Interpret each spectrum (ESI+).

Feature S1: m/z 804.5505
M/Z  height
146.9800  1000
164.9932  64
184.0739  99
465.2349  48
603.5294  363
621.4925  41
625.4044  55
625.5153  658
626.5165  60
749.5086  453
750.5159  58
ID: Best ion formula, uncertain: C44H80NNaO8P+. Class: Glycerophospholipids. Estimated probability 0.68. RT = 648 s

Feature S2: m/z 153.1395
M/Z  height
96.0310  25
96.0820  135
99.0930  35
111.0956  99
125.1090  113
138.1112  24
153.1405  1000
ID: Precursor loses C2H4 to 125.1090. By mass alone: 99.0930 C5H11N2+, 96.0820 C6H10N+. No formula scored well. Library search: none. RT = 660 s

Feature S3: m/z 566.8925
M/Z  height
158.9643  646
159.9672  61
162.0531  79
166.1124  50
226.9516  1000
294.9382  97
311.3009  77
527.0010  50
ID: Reads as inorganic or metal-containing ion. Estimated probability 0.80. RT = 662 s

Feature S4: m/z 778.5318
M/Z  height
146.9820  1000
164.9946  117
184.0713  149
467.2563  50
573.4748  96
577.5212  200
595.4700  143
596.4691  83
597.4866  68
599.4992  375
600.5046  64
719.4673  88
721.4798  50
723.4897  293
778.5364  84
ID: No formula scored well. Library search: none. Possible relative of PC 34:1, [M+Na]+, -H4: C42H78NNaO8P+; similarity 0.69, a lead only. RT = 670 s

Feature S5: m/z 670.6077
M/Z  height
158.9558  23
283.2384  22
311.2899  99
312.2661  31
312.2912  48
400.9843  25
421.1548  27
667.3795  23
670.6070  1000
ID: Composition C42H81NNaO3+; not identified further. This ion alone may not settle the call. RT = 688 s

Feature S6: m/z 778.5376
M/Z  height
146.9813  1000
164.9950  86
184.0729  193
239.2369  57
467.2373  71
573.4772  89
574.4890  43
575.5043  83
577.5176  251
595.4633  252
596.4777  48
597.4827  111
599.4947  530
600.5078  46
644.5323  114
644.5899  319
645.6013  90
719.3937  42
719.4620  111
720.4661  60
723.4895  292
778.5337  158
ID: Best ion formula, uncertain: C44H77NO8P+. This spectrum alone may not be enough to confirm it. Estimated probability 0.63. RT = 701 s.
Assigned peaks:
  778.5337 C44H77NO8P+ precursor
  723.4895 C41H72O8P+ (C3H5N lost)
  720.4661 C40H67NO8P+ (C4H10 lost)
  719.4620 C41H68O8P+ (C3H9N lost)
  577.5176 C37H69O4+
  575.5043 C37H67O4+
  239.2369 C16H31O+
  184.0729 C5H15NO4P+
  164.9950 C4H6O5P+

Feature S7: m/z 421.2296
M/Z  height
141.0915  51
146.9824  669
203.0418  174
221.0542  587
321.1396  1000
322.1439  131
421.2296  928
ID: Ion C18H39NaO7P+, likely [M+Na]+ of C18H39O7P; structure open. RT = 715 s

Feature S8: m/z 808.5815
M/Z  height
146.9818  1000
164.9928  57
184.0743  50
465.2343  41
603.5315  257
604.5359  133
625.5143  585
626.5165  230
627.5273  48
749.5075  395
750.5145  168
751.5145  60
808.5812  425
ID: Ion C44H84NNaO8P+, likely [M+Na]+ of C44H84NO8P; structure open. Class: Glycerophospholipids. Estimated probability 0.70. RT = 717 s.
Assigned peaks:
  808.5812 C44H84NNaO8P+ precursor
  749.5075 C41H75NaO8P+ (C3H9N lost)
  465.2343 C23H39NaO6P+

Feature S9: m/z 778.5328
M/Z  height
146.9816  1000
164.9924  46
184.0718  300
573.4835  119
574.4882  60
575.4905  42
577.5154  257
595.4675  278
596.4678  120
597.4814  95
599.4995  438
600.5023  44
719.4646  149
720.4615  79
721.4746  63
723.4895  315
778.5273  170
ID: Best ion formula, uncertain: C42H78NNaO8P+. Class: Glycerophospholipids. Estimated probability 0.59. RT = 731 s.
Assigned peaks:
  778.5273 C42H78NNaO8P+ precursor
  721.4746 C39H71NaO8P+ (C3H7N lost)
  720.4615 C38H68NNaO8P+ (C4H10 lost)
  719.4646 C39H69NaO8P+ (C3H9N lost)
  164.9924 C2H7NaO5P+

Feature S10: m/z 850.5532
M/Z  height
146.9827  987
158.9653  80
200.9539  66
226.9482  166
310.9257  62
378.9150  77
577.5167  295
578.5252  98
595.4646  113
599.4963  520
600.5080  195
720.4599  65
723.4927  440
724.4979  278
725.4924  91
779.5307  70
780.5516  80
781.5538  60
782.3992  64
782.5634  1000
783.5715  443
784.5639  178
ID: Best ion formula, uncertain: C45H82NNaO10P+. This ion alone may not settle the call. Estimated probability 0.63. RT = 739 s.
Assigned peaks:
  200.9539 C4H3NaO6P+

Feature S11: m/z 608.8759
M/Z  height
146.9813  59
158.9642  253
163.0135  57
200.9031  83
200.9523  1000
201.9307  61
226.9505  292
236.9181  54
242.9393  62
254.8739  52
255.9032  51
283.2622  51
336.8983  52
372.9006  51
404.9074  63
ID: Reads as inorganic or metal-containing ion. Estimated probability 0.80. RT = 740 s

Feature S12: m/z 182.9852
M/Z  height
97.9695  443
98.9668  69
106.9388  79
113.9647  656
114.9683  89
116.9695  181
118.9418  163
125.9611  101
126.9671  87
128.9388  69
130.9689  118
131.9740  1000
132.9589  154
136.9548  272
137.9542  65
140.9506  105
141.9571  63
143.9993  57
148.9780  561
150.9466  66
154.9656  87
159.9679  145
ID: Reads as inorganic or metal-containing ion. Estimated probability 0.80. RT = 757 s

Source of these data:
Source given for the study: animalia
MS platform: maXis
Preparation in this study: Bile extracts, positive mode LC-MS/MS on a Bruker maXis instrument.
Method: positive mode LC-MS/MS, maXis
Material: bile
Dataset: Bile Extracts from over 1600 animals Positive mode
